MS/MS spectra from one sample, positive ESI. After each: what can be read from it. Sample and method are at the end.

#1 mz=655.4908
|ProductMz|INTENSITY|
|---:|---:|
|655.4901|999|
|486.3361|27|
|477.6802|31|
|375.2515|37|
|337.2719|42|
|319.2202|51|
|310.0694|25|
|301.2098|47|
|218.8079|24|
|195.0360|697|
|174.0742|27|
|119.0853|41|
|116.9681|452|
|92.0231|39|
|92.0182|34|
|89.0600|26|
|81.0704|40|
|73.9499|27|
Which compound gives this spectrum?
Ion formula probably C39H68NaO6+. Much of the strong signal is not assigned to this ion. Retention time: 9.7 min.

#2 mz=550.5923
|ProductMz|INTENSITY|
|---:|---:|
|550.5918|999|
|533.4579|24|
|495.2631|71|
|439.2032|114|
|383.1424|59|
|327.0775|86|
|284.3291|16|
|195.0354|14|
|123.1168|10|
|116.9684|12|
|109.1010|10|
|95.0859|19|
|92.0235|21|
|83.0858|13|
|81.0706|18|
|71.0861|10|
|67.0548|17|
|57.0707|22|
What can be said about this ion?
Ion formula probably C37H76NO+. This spectrum alone may not be enough to confirm it. Retention time: 9.8 min.

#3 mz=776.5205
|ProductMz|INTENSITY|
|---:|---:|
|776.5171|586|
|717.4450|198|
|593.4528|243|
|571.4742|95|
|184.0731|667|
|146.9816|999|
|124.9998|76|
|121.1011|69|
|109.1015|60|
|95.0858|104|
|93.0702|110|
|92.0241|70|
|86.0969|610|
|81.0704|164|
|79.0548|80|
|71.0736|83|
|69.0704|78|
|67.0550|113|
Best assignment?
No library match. No formula scored well. Fragments with one fitting formula: 121.1011 C9H13+, 109.1015 C8H13+, 95.0858 C7H11+, 93.0702 C7H9+, 92.0241 C4H2N3+, 86.0969 C5H12N+, 81.0704 C6H9+, 79.0548 C6H7+, 69.0704 C5H9+. Retention time: 10.1 min.

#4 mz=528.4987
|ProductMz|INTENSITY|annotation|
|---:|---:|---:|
|511.4705|135||
|472.3026|263||
|471.3018|245||
|416.2408|476||
|415.2392|754||
|360.1793|127||
|359.1760|382||
|311.2559|420||
|304.1171|115||
|303.1144|407||
|147.0649|121|C6H11O4+|
|129.0546|317|C6H9O3+|
|111.0444|417|C6H7O2+|
|101.0600|391|C5H9O2+|
|85.1017|650|C6H13+|
|71.0861|999|C5H11+|
|69.0705|118|C5H9+|
|57.0707|828|C4H9+|
What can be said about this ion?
Ion C32H66NO4+, likely [M+NH4]+ of C32H62O4; structure open. A better scan would help confirm this. (p = 0.92). Retention time: 10.2 min.
Chance of each structure for C32H62O4 [M+NH4]+: bis(11-methyldodecyl) hexanedioate, CC(C)CCCCCCCCCCOC(=O)CCCCC(=O)OCCCCCCCCCCC(C)C: 21% | ditridecyl hexanedioate, CCCCCCCCCCCCCOC(=O)CCCCC(=O)OCCCCCCCCCCCCC: 5% | bis(3-butylnonyl) hexanedioate, CCCCCCC(CCCC)CCOC(=O)CCCCC(=O)OCCC(CCCC)CCCCCC: 5% | something else: 69%

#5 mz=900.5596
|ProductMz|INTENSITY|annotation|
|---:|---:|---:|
|624.5079|210||
|623.5023|999|C34H72O7P+|
|313.2715|40||
|184.0731|99|C5H15NO4P+|
|131.0852|38||
|119.0855|37||
|117.0700|46|C9H9+|
|105.0702|138|C8H9+|
|95.0858|185|C7H11+|
|93.0703|91|C7H9+|
|91.0548|151|C7H7+|
|85.1018|81|C6H13+|
|83.0861|31||
|81.0704|171|C6H9+|
|79.0547|103|C6H7+|
|71.0862|170|C5H11+|
|69.0704|37||
|67.0547|103|C5H7+|
What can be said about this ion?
Ion formula probably C47H83NO13P+. Likely class: Glycerophospholipids. (p = 0.82). Retention time: 10.5 min.

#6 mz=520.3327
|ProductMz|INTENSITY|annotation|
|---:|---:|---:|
|520.3322|292|C22H50NO12+ precursor|
|513.1193|57||
|503.3047|477||
|352.1671|50||
|184.0733|104|C9H12O4+•|
|180.8051|55||
|177.1117|84|C8H17O4+|
|133.0857|488|C6H13O3+|
|109.1014|50|C8H13+|
|97.1009|60|C7H13+|
|95.0857|59|C7H11+|
|93.0700|86|C7H9+|
|89.0601|999|C4H9O2+|
|87.0447|81|C4H7O2+|
|81.0703|91|C6H9+|
|69.0703|57|C5H9+|
|67.0547|72|C5H7+|
|60.0814|54||
What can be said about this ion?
[M+NH4]+ of C22H46O12; probably undecaethylene glycol, OCCOCCOCCOCCOCCOCCOCCOCCOCCOCCOCCO or a near isomer. Likely class: Organooxygen compounds. (p = 0.70). Retention time: 11.1 min.
Chance of each structure for C22H46O12 [M+NH4]+: undecaethylene glycol, OCCOCCOCCOCCOCCOCCOCCOCCOCCOCCOCCO: 29% | something else: 71%

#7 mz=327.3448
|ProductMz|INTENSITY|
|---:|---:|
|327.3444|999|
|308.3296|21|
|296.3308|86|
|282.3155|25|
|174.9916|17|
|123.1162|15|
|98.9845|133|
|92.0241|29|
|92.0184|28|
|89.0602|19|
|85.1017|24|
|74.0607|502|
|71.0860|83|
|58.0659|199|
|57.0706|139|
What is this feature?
Ion formula C21H44NO+; adduct and structure open. The selected precursor is its M+1 isotope peak. (p = 0.96). Retention time: 11.7 min.

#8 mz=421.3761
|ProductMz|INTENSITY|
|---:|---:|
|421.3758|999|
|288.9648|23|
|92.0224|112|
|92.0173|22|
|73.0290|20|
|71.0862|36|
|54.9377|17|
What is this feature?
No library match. No formula scored well. Fragments with one fitting formula: 73.0290 C3H5O2+, 71.0862 C5H11+. Retention time: 11.8 min.

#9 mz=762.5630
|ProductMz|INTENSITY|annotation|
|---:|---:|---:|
|762.5685|120|C41H81NO9P+ precursor|
|621.4855|38||
|185.0770|34||
|184.0731|999|C5H15NO4P+|
|124.9996|124|C2H6O4P+|
|86.0969|186|C5H12N+|
|60.0815|46|C3H10N+|
Annotation?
Tentatively the lipid PC 33:1;O (C41H81NO9P, [M]+). (p = 0.87). Retention time: 12.0 min.

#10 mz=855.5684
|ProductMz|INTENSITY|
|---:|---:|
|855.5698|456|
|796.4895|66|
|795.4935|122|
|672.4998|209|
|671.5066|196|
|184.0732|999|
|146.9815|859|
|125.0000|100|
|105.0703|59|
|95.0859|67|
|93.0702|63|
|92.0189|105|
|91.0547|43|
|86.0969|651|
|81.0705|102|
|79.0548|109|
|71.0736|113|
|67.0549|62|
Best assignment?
Ion formula probably C48H82NNaO8P+. The selected precursor is its M+1 isotope peak. (p = 0.73). Retention time: 12.5 min.

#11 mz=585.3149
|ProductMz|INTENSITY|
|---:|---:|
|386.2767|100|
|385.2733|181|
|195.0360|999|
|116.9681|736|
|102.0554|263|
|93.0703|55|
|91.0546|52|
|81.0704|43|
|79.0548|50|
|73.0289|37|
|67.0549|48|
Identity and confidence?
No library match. No formula scored well. Fragments with one fitting formula: 102.0554 C4H8NO2+, 93.0703 C7H9+, 91.0546 C7H7+. Retention time: 12.5 min.

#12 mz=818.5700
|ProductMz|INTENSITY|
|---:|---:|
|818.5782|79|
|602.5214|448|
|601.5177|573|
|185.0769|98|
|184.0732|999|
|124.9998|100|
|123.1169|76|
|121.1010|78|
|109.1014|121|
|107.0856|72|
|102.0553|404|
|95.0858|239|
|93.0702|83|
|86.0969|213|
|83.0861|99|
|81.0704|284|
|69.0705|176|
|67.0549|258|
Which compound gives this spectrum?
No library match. No formula scored well. Fragments with one fitting formula: 123.1169 C9H15+, 121.1010 C9H13+, 109.1014 C8H13+, 107.0856 C8H11+, 102.0553 C4H8NO2+, 95.0858 C7H11+, 93.0702 C7H9+, 86.0969 C5H12N+, 83.0861 C6H11+, 81.0704 C6H9+, 69.0705 C5H9+, 67.0549 C5H7+. Retention time: 12.7 min.

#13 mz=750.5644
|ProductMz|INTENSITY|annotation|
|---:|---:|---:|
|750.5626|165|C40H81NO9P+ precursor|
|184.0731|999|C5H15NO4P+|
|124.9996|63|C2H6O4P+|
|86.0969|190|C5H12N+|
|60.0815|35||
Which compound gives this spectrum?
Ion formula C40H81NO9P+; adduct and structure open. (p = 1.00). Retention time: 12.7 min.

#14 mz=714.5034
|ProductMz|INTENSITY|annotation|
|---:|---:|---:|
|574.4919|152||
|573.4871|999||
|184.0730|411|C5H15NO4P+|
|135.1167|32||
|121.1013|43|C9H13+|
|109.1015|107|C8H13+|
|107.0859|74|C8H11+|
|95.0861|199|C7H11+|
|93.0702|184|C7H9+|
|86.0972|58|C5H12N+|
|85.1014|77|C6H13+|
|83.0860|110|C6H11+|
|81.0703|221|C6H9+|
|79.0548|100|C6H7+|
|71.0862|128|C5H11+|
|69.0706|34||
|67.0549|173|C5H7+|
|57.0706|98|C4H9+|
Which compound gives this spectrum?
Ion formula C39H73NO8P+; adduct and structure open. (p = 1.00). Retention time: 13.0 min.

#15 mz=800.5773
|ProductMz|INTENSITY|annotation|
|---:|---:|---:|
|800.5827|110|C44H83NO9P+ precursor|
|185.0766|36||
|184.0731|999|C5H15NO4P+|
|124.9997|87|C2H6O4P+|
|92.0218|49||
|86.0969|173|C5H12N+|
Best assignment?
Ion formula probably C44H83NO9P+. Likely class: Glycerophospholipids. (p = 0.88). Retention time: 13.5 min.

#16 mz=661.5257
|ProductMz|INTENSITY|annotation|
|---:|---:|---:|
|643.5164|120||
|521.5128|148||
|520.5085|999|C34H66NO2+|
|503.5013|67||
|502.4972|525||
|280.2630|368||
|264.2681|845||
|135.1165|92|C10H15+|
|121.1013|89|C9H13+|
|97.1016|109|C7H13+|
|95.0859|128|C7H11+|
|93.0703|141|C7H9+|
|83.0861|121|C6H11+|
|81.0704|140|C6H9+|
|79.0547|111|C6H7+|
|71.0861|67|C5H11+|
|69.0704|165|C5H9+|
|67.0548|131|C5H7+|
What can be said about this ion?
Likely the lipid PE-Cer 34:1;O2 (C36H73N2O6P, [M+H]+). (p = 0.79). Retention time: 13.9 min.

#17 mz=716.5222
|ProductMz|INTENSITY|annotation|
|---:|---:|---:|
|576.5065|170||
|575.5028|999||
|184.0732|830|C5H15NO4P+|
|124.9998|74|C2H6O4P+|
|123.1169|77|C9H15+|
|109.1014|147|C8H13+|
|97.1015|56|C7H13+|
|95.0859|311|C7H11+|
|93.0703|73|C7H9+|
|86.0969|134|C5H12N+|
|85.1017|104|C6H13+|
|83.0861|101|C6H11+|
|81.0704|301|C6H9+|
|79.0548|57|C6H7+|
|71.0862|163|C5H11+|
|69.0705|103|C5H9+|
|67.0549|230|C5H7+|
|57.0707|118|C4H9+|
Identity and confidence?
Ion formula C39H75NO8P+; adduct and structure open. Likely class: Glycerophospholipids. (p = 1.00). Retention time: 14.4 min.

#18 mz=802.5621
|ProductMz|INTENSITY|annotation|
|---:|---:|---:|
|604.5377|161||
|603.5342|999||
|184.0732|232|C5H15NO4P+|
|123.1169|67|C9H15+|
|109.1014|151|C8H13+|
|102.0553|488|C4H8NO2+|
|97.1016|82|C7H13+|
|95.0859|323|C7H11+|
|93.0703|70|C7H9+|
|86.0969|65|C5H12N+|
|85.1017|106|C6H13+|
|83.0861|82|C6H11+|
|81.0704|291|C6H9+|
|79.0549|52|C6H7+|
|71.0862|163|C5H11+|
|69.0706|96|C5H9+|
|67.0549|254|C5H7+|
|57.0707|127|C4H9+|
What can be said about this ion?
Ion C43H81NO10P+, likely [M+H]+ of C43H80NO10P; structure open. Likely class: Glycerophospholipids. (p = 0.93). Retention time: 14.4 min.
Chance of each structure for C43H80NO10P [M+H]+: CCCCCC=CCC=CCCCCCCCC(=O)OC(COC(=O)CCCCCCCCCCCCCCCCC)COP(=O)(O)OCCNCC(=O)O: 44% | CCCCCCCCC=CCCCCCCCC(=O)OCC(COP(=O)(O)OCC(NC)C(=O)O)OC(=O)CCCCCCCC=CCCCCCCCC: 7% | CCCCCCCCC=CCCCCCCCC(=O)OCC(COP(=O)(O)OC(C)C(N)C(=O)O)OC(=O)CCCCCCCC=CCCCCCCCC: 3% | CCCCCCCCC=CCCCCCCCC(=O)OCC(COP(=O)(O)OCC(N)C(=O)OC)OC(=O)CCCCCCCC=CCCCCCCCC: 3% | something else: 43%

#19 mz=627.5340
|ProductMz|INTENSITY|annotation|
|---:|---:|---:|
|627.5334|999|C41H71O4+ precursor|
|341.3039|534||
|133.1012|82|C10H13+|
|119.0858|261|C9H11+|
|109.1016|205|C8H13+|
|105.0702|212|C8H9+|
|95.0858|423|C7H11+|
|93.0703|226|C7H9+|
|92.0193|151||
|91.0549|319|C7H7+|
|85.1017|159|C6H13+|
|83.0860|184|C6H11+|
|81.0703|331|C6H9+|
|79.0549|279|C6H7+|
|71.0863|286|C5H11+|
|69.0705|175|C5H9+|
|67.0548|355|C5H7+|
|57.0707|367|C4H9+|
Best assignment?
Ion formula probably C41H71O4+. (p = 0.51). Retention time: 15.0 min.

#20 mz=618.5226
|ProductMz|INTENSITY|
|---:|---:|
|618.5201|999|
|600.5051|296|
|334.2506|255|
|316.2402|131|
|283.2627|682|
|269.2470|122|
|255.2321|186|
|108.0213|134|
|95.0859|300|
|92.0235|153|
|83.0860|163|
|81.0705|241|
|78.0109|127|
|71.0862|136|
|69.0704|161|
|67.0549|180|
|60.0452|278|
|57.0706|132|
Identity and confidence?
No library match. No formula scored well. Fragments with one fitting formula: 95.0859 C7H11+, 83.0860 C6H11+, 81.0705 C6H9+, 71.0862 C5H11+, 69.0704 C5H9+. Retention time: 15.2 min.

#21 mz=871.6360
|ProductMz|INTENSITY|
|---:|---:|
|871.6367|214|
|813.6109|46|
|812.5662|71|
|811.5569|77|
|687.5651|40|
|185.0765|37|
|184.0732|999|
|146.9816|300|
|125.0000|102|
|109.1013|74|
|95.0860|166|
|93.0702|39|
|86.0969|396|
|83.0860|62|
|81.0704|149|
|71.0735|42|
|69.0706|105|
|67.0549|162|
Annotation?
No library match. No formula scored well. Fragments with one fitting formula: 109.1013 C8H13+, 95.0860 C7H11+, 86.0969 C5H12N+, 83.0860 C6H11+, 81.0704 C6H9+, 69.0706 C5H9+, 67.0549 C5H7+. Retention time: 15.2 min.

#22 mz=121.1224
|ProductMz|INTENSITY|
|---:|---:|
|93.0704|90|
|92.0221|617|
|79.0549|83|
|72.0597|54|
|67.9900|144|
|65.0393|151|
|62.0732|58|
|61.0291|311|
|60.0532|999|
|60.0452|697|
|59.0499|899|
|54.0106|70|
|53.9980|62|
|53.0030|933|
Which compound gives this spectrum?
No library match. No formula scored well. Retention time: 15.4 min.

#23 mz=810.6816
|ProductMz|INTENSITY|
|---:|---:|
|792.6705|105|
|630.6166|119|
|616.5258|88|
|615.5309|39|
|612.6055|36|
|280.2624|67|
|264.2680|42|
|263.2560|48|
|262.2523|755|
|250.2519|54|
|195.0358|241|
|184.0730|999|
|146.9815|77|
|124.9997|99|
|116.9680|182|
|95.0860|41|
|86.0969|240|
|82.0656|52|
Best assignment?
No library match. No formula scored well. Fragments with one fitting formula: 86.0969 C5H12N+, 82.0656 C5H8N+. Retention time: 16.2 min.

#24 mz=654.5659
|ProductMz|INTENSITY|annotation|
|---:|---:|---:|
|636.4853|235||
|549.4868|570||
|409.3304|291||
|383.3145|612||
|381.2997|999||
|355.2815|207||
|109.1015|240|C8H13+|
|97.1017|290|C7H13+|
|95.0859|549|C7H11+|
|85.1017|254|C6H13+|
|83.0860|351|C6H11+|
|81.0704|506|C6H9+|
|80.0082|238||
|71.0863|348|C5H11+|
|71.0498|447|C4H7O+|
|69.0706|383|C5H9+|
|67.0549|292|C5H7+|
|57.0707|391|C4H9+|
Identity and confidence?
Ion formula C39H76NO6+; adduct and structure open. Likely class: Glycerolipids. (p = 0.98). Retention time: 16.2 min.

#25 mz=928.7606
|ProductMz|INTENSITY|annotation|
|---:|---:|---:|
|631.4911|450||
|629.4771|448||
|613.4836|299|C39H65O5+|
|601.5190|334|C39H69O4+|
|599.5015|256||
|293.2106|999||
|135.1164|235|C10H15+|
|121.1011|233|C9H13+|
|109.1014|355|C8H13+|
|107.0858|252|C8H11+|
|95.0859|861|C7H11+|
|93.0703|529|C7H9+|
|91.0546|258|C7H7+|
|83.0860|298|C6H11+|
|81.0704|994|C6H9+|
|79.0548|393|C6H7+|
|69.0705|372|C5H9+|
|67.0549|851|C5H7+|
Identity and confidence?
Ion formula probably C57H102NO8+. (p = 0.88). Retention time: 16.3 min.

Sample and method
Organism: Homo sapiens
Mass spectrometer: Q-Exactive MS
Study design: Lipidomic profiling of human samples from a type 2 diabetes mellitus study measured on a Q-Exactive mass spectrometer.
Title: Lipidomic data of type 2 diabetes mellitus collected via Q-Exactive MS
